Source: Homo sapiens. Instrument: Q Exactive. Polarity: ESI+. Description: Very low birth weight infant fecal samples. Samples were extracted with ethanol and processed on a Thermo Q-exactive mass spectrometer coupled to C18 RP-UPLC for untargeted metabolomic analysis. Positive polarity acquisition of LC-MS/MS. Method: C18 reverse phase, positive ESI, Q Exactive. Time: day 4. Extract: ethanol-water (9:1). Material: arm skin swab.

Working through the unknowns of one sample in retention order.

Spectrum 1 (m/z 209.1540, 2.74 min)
- m (5–20 %): 99.0442 [C5H7O2+],173.1328 [C13H17+],102.9704,121.1013 [C9H13+],109.1013 [C8H13+],95.0857 [C7H11+],191.1435 [C13H19O+],99.0806 [C6H11O+],149.0600,69.0703 [C5H9+],163.1482 [C12H19+],123.0807 [C8H11O+],119.0857 [C9H11+],81.0702 [C6H9+],153.0913 [C9H13O2+],121.0649 [C8H9O+],135.1169 [C10H15+]
- s (20–50 %): 209.1539 [precursor],143.9970,133.1013 [C10H13+],123.1170 [C9H15+],107.0857 [C8H11+],151.1120 [C10H15O+],93.0700 [C7H9+],125.9864
- vs (> 50 %): 84.9599,139.1119 [C9H15O+],71.0495 [C4H7O+]
Likely formula C13H20O2 ([M+H]+, ion C13H21O2+). Confidence 1.00.
Ranked candidates for C13H20O2 [M+H]+: CC(=O)C=CC12OC1(C)CCCC2(C)C 0.22; CC(=O)C=CC1C(C)(C)CCC2OC21C 0.04; CC(=O)C=CC1C(C)=C(O)CCC1(C)C 0.04; not listed 0.70

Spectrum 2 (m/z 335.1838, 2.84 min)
- w (≤ 5 %): 81.0703 [C6H9+],109.0651 [C7H9O+],93.0700 [C7H9+],135.0807 [C9H11O+],109.1015 [C8H13+],97.0648 [C6H9O+],149.0600 [C9H9O2+],83.0492 [C5H7O+],133.1016 [C10H13+],317.1736 [C17H26NaO4+],155.1066 [C9H15O2+],143.1073 [C8H15O2+],111.0808 [C7H11O+],99.0803 [C6H11O+],277.1434,105.0701 [C8H9+],149.0967 [C10H13O+],153.0911 [C9H13O2+],121.1013 [C9H13+],137.0962 [C9H13O+],317.2108
- m (5–20 %): 125.0961 [C8H13O+],95.0857 [C7H11+],123.0804 [C8H11O+],99.0441 [C5H7O2+],107.0857 [C8H11+],59.0497 [C3H7O+]
- vs (> 50 %): 335.1828 [precursor]
Best ion formula, uncertain: C17H28NaO5+. This scan alone may not settle the call. Confidence 0.83.
Ranked candidates for C17H28O5 [M+Na]+: Arteether, CCOC1OC2OC3(C)CCC4C(C)CCC(C1C)C24OO3 0.06; C=CCC1(C)C2OC(C)(C)OC2OC1(C)C1COC(C)(C)O1 0.04; not listed 0.90

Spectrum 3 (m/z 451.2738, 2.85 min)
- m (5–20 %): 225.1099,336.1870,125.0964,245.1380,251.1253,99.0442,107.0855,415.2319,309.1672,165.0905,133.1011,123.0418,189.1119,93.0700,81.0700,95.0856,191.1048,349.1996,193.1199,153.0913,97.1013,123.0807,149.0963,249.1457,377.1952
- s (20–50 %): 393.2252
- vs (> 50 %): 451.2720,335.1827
Fragments with one fitting formula: 133.1011 C10H13+, 125.0964 C8H13O+, 123.0807 C8H11O+, 107.0855 C8H11+, 99.0442 C5H7O2+, 97.1013 C7H13+, 95.0856 C7H11+, 93.0700 C7H9+, 81.0700 C6H9+.

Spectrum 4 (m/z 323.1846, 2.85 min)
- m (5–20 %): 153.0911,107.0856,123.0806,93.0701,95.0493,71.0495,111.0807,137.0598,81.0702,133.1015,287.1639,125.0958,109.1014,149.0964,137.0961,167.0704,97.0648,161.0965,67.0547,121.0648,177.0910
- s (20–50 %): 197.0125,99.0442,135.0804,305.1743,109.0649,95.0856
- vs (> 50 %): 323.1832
Precursor loses H2O to 305.1743, 2 H2O to 287.1639. Fragments with one fitting formula: 149.0964 C10H13O+, 133.1015 C10H13+, 111.0807 C7H11O+, 109.1014 C8H13+, 107.0856 C8H11+, 99.0442 C5H7O2+, 95.0856 C7H11+, 95.0493 C6H7O+, 93.0701 C7H9+, 81.0702 C6H9+, 71.0495 C4H7O+, 67.0547 C5H7+.

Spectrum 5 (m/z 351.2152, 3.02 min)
- w (≤ 5 %): 109.1013 [C8H13+],167.1069 [C10H15O2+],165.0906 [C10H13O2+],71.0495 [C4H7O+],127.0752 [C7H11O2+]
- m (5–20 %): 99.0440 [C5H7O2+],149.0598 [C9H9O2+],173.0813 [C8H13O4+],333.2052 [C20H29O4+],155.0703 [C8H11O3+],125.0962 [C8H13O+],107.0856 [C8H11+],113.0599 [C6H9O2+],95.0855 [C7H11+],183.1021 [C10H15O3+],93.0700 [C7H9+],109.0648 [C7H9O+],123.0803 [C8H11O+],111.0805 [C7H11O+],105.0336 [C7H5O+],101.0598 [C5H9O2+],271.1685 [C18H23O2+],81.0701 [C6H9+],149.0962 [C10H13O+],85.0649 [C5H9O+],317.1973,119.0856 [C9H11+]
- vs (> 50 %): 351.2147 [precursor]
Best ion formula, uncertain: C20H31O5+. This scan alone may not settle the call. Confidence 0.83.

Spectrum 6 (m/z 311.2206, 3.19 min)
- m (5–20 %): 294.2134,311.2195 [precursor],119.0855 [C9H11+]
- s (20–50 %): 118.0321,125.0961 [C8H13O+],275.2000 [C18H27O2+],116.0165,71.0859 [C5H11+],99.0805 [C6H11O+],81.0701 [C6H9+],109.1012 [C8H13+],163.1118 [C11H15O+],97.1012 [C7H13+],107.0856 [C8H11+],139.1117 [C9H15O+],67.0546 [C5H7+],95.0855 [C7H11+],83.0857 [C6H11+],93.0699 [C7H9+],189.1122 [C9H17O4+],151.1117 [C10H15O+],155.1068 [C9H15O2+],95.0492 [C6H7O+],137.0961 [C9H13O+],55.0547 [C4H7+]
- vs (> 50 %): 166.9563,293.2103 [C18H29O3+],100.0216
The ion is C18H31O4+. This scan alone may not settle the call. Confidence 0.97.

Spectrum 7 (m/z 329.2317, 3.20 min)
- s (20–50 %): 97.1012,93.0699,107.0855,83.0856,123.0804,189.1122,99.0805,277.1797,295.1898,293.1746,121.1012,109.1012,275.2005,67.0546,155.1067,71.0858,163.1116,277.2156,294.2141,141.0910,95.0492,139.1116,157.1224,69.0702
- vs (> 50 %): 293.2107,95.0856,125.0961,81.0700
Precursor loses 2 H2O to 293.2107, 3 H2O to 275.2005. Fragments with one fitting formula: 121.1012 C9H13+, 109.1012 C8H13+, 107.0855 C8H11+, 97.1012 C7H13+, 95.0856 C7H11+, 93.0699 C7H9+, 83.0856 C6H11+, 81.0700 C6H9+, 71.0858 C5H11+, 69.0702 C5H9+, 67.0546 C5H7+.

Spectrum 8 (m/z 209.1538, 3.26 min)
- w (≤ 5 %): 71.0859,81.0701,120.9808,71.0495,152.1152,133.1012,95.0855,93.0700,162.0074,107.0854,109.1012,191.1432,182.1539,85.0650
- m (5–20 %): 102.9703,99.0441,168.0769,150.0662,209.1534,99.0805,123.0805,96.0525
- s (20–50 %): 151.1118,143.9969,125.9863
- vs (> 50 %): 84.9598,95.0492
Likely formula C13H20O2 ([M+H]+, ion C13H21O2+). Some main peaks are unassigned, so the spectrum may be mixed.

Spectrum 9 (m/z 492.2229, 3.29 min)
- w (≤ 5 %): 79.0546 [C6H7+],139.0754 [C8H11O2+],119.0857 [C9H11+],109.1013 [C8H13+]
- m (5–20 %): 305.1357,175.1118 [C12H15O+],125.0961 [C8H13O+],150.0636,105.0335 [C7H5O+],99.0441 [C5H7O2+],95.0855 [C7H11+],107.0855 [C8H11+],237.0757 [C12H13O5+],83.0494 [C5H7O+],93.0700 [C7H9+],109.0648 [C7H9O+],81.0702 [C6H9+],97.0649 [C6H9O+],133.1012 [C10H13+],121.1011 [C9H13+],341.1030,150.0267,235.1333 [C14H19O3+]
- s (20–50 %): 193.0860 [C11H13O3+],249.1098,89.0599 [C4H9O2+]
- vs (> 50 %): 149.0599 [C9H9O2+],149.0235 [C8H5O3+]
Likely formula C25H30O9 ([M+NH4]+, ion C25H34NO9+). This scan alone may not settle the call. Confidence 0.76.

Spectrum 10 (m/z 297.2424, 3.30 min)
- m (5–20 %): 69.0703 [C5H9+],119.0856 [C9H11+],97.1012 [C7H13+],57.0704 [C4H9+],83.0857 [C6H11+],133.1013 [C10H13+],79.0546 [C6H7+],137.0961 [C9H13O+],99.0441 [C5H7O2+]
- s (20–50 %): 67.0546 [C5H7+],279.2317 [C18H31O2+],125.0962 [C8H13O+],155.1069 [C9H15O2+],93.0699 [C7H9+],107.0856 [C8H11+],99.0805 [C6H11O+],59.0496 [C3H7O+],123.1169 [C9H15+],71.0495 [C4H7O+],121.1013 [C9H13+],71.0859 [C5H11+],232.9285,135.1167 [C10H15+]
- vs (> 50 %): 163.0755,95.0856 [C7H11+],81.0701 [C6H9+],109.1013 [C8H13+],105.0336 [C7H5O+]
The ion is C18H33O3+. Confidence 1.00.

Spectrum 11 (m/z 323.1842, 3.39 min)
- w (≤ 5 %): 81.0701 [C6H9+],95.0492 [C6H7O+],166.0926,109.1012 [C8H13+],125.0960 [C8H13O+],153.0910 [C9H13O2+],123.0806 [C8H11O+],93.0699 [C7H9+],107.0858 [C8H11+],85.0650 [C5H9O+],287.1646 [C18H23O3+],69.0702 [C5H9+],121.1012 [C9H13+],149.0964 [C10H13O+],99.0442 [C5H7O2+],305.2108,157.0863 [C8H13O3+],71.0495 [C4H7O+]
- m (5–20 %): 113.0598 [C6H9O2+],149.0601 [C9H9O2+],305.1745 [C18H25O4+],181.0838,71.0859 [C5H11+],95.0857 [C7H11+],99.0805 [C6H11O+],135.0805 [C9H11O+]
- s (20–50 %): 165.0891
- vs (> 50 %): 323.1835 [precursor]
Best ion formula, uncertain: C18H27O5+. This scan alone may not settle the call. Confidence 0.80.

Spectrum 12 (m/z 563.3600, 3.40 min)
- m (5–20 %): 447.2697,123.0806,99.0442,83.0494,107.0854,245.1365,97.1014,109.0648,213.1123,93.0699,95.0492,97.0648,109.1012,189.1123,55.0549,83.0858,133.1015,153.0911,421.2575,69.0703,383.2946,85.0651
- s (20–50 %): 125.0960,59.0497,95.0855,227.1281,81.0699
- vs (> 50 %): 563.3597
Precursor loses C6H12O6 to 383.2946. Fragments with one fitting formula: 133.1015 C10H13+, 109.1012 C8H13+, 107.0854 C8H11+, 97.1014 C7H13+, 95.0855 C7H11+, 93.0699 C7H9+, 85.0651 C5H9O+, 83.0858 C6H11+, 83.0494 C5H7O+, 81.0699 C6H9+, 69.0703 C5H9+, 59.0497 C3H7O+, 55.0549 C4H7+.

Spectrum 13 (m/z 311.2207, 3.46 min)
- s (20–50 %): 109.1013 [C8H13+],81.0701 [C6H9+],67.0546 [C5H7+],93.0700 [C7H9+],125.0962 [C8H13O+],163.1118 [C11H15O+],99.0441 [C5H7O2+],107.0856 [C8H11+],311.2199 [precursor],209.1172 [C12H17O3+],121.1012 [C9H13+],83.0857 [C6H11+],97.1013 [C7H13+],247.2058 [C17H27O+],71.0859 [C5H11+],139.1119 [C9H15O+],95.0493 [C6H7O+],99.0805 [C6H11O+],119.0856 [C9H11+],79.0545 [C6H7+],149.0962 [C10H13O+],294.2140,57.0704 [C4H9+],133.1012 [C10H13+]
- vs (> 50 %): 293.2106 [C18H29O3+],275.2002 [C18H27O2+],269.1357,95.0856 [C7H11+]
The ion is C18H31O4+. This scan alone may not settle the call. Confidence 0.91.

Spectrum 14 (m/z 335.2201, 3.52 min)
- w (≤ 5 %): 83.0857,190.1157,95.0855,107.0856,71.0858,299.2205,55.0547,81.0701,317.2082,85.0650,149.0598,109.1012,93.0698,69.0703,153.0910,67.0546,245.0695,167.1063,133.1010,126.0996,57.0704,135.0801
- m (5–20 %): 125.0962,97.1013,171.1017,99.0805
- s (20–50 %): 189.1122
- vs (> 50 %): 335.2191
Ranked ion formulas (unconfirmed): C20H31O4+ (91% of fragment height); C18H32NaO4+ (95% of fragment height). Under C20H31O4+: fragment formulas: 189.1122 C9H17O4+, 171.1017 C9H15O3+, 167.1063 C10H15O2+, 153.0910 C9H13O2+, 149.0598 C9H9O2+, 135.0801 C9H11O+, 133.1010 C10H13+, 125.0962 C8H13O+, 109.1012 C8H13+, 107.0856 C8H11+, 99.0805 C6H11O+, 97.1013 C7H13+, 95.0855 C7H11+, 93.0698 C7H9+, 85.0650 C5H9O+, 83.0857 C6H11+, 81.0701 C6H9+, 71.0858 C5H11+, 69.0703 C5H9+, 67.0546 C5H7+, 57.0704 C4H9+, 55.0547 C4H7+.

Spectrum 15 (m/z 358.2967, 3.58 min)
- m (5–20 %): 183.1017 [C10H15O3+],165.0913 [C10H13O2+],81.0701 [C6H9+],148.0473,125.0961 [C8H13O+],105.0337 [C7H5O+],109.1012 [C8H13+],137.0961 [C9H13O+],187.0966 [C9H15O4+],93.0700 [C7H9+],155.1066 [C9H15O2+],99.0442 [C5H7O2+],107.0857 [C8H11+],119.0855 [C9H11+],341.1974,99.0805 [C6H11O+],125.0598 [C7H9O2+],121.1012 [C9H13+],141.0912 [C8H13O2+],67.0546 [C5H7+],71.0859 [C5H11+],277.2149 [C18H29O2+],151.0757 [C9H11O2+],150.0631
- s (20–50 %): 149.0599 [C9H9O2+],123.0805 [C8H11O+],95.0856 [C7H11+]
- vs (> 50 %): 147.0441
Best ion formula, uncertain: C20H40NO4+. Confidence 0.67.

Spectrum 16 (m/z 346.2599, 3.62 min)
- m (5–20 %): 67.0547 [C5H7+],93.0700 [C7H9+],69.0702 [C5H9+],251.2005 [C16H27O2+],203.1068,149.0600 [C9H9O2+]
- s (20–50 %): 229.1436 [C12H21O4+],151.0754 [C9H11O2+],109.1012 [C8H13+],127.1117 [C8H15O+],155.1066 [C9H15O2+],95.0856 [C7H11+],265.2159 [C17H29O2+],275.2000 [C18H27O2+],81.0701 [C6H9+],247.2056 [C17H27O+],147.1169 [C11H15+],311.2201 [C18H31O4+],294.2139,121.1011 [C9H13+],165.1275 [C11H17O+],125.0961 [C8H13O+],107.0857 [C8H11+],125.0598 [C7H9O2+],57.0704 [C4H9+],83.0857 [C6H11+]
- vs (> 50 %): 293.2107 [C18H29O3+],169.0860 [C9H13O3+]
Likely formula C18H32O5 ([M+NH4]+, ion C18H36NO5+). Confidence 0.78.

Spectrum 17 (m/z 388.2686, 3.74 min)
- w (≤ 5 %): 69.0703 [C5H9+],57.0704 [C4H9+],201.1479 [C11H21O3+],127.1118 [C8H15O+],99.0804 [C6H11O+],99.0441 [C5H7O2+],121.1012,79.0542,149.0966
- m (5–20 %): 91.0543 [C7H7+],125.0962 [C8H13O+],189.1122 [C9H17O4+],81.0701 [C6H9+],97.1012 [C7H13+],83.0857 [C6H11+],123.0803 [C8H11O+],95.0856 [C7H11+],95.0491 [C6H7O+],109.1014 [C8H13+],107.0857 [C8H11+],55.0548 [C4H7+],369.2278,55.0184 [C3H3O+],94.0732,67.0546 [C5H7+]
- s (20–50 %): 59.0497 [C3H7O+],111.0805 [C7H11O+]
- vs (> 50 %): 93.0700 [C7H9+]
Likely formula C20H34O6 ([M+NH4]+, ion C20H38NO6+). Confidence 0.84.

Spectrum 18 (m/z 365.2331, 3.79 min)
- m (5–20 %): 71.0858 [C5H11+],194.1258,109.1012 [C8H13+],99.0805 [C6H11O+],237.1101,81.0702 [C6H9+],95.0857 [C7H11+],107.0855 [C8H11+],165.0915 [C10H13O2+],291.1933,177.0889,250.1129,57.0705 [C4H9+],93.0700 [C7H9+],123.0806 [C8H11O+],163.0753 [C10H11O2+],67.0547 [C5H7+],99.0441 [C5H7O2+],85.0650 [C5H9O+],83.0858 [C6H11+],125.0963 [C8H13O+],149.0597 [C9H9O2+]
- s (20–50 %): 249.1100,249.1463,211.0945,197.1900 [C13H25O+]
- vs (> 50 %): 365.2310 [precursor],193.1224 [C12H17O2+]
Best ion formula, uncertain: C21H33O5+. This scan alone may not settle the call. Confidence 0.88.

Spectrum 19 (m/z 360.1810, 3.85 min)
- m (5–20 %): 105.0336 [C7H5O+],150.0632
- vs (> 50 %): 149.0599 [C9H9O2+]
Best ion formula, uncertain: C20H26NO5+. Confidence 0.53.
